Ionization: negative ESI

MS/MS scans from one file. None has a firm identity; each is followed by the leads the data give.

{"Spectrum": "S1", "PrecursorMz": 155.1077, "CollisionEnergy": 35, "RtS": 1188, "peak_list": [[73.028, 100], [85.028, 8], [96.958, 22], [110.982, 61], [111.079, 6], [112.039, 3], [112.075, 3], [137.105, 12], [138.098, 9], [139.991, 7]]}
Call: Best ion formula, uncertain: C9H15O2-.

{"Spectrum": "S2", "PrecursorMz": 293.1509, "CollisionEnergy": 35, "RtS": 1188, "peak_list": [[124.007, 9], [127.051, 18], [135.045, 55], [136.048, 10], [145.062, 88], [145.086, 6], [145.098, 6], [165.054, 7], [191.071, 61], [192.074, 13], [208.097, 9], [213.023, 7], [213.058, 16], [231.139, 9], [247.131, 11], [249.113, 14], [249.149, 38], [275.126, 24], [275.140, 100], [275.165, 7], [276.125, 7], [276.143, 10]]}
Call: Best ion formula, uncertain: C15H21N2O4-. Estimated probability 0.78.
Peak formulas, by exact mass: 127.051: C5H7N2O2- loss of C10H14O2; 135.045: C8H7O2- loss of C7H14N2O2; 145.062: C5H9N2O3- loss of C10H12O; 145.086: C7H13O3- loss of C8H8N2O; 145.098: C6H13N2O2- loss of C9H8O2; 191.071: C11H11O3- loss of C4H10N2O; 208.097: C11H14NO3- loss of C4H7NO; 249.113: C14H17O4- loss of CH4N2; 275.140: C15H19N2O3- loss of H2O; 276.125: C15H18NO4- loss of NH3

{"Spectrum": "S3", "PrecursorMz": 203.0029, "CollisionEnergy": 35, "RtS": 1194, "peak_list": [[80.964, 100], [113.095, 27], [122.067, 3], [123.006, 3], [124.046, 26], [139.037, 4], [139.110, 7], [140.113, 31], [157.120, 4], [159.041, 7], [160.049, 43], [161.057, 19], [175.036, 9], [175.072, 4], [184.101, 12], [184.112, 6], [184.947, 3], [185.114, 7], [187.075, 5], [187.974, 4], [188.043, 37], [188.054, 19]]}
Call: Best ion formula, uncertain: C7H7O5S-. Some main peaks are unassigned, so the spectrum may be mixed.
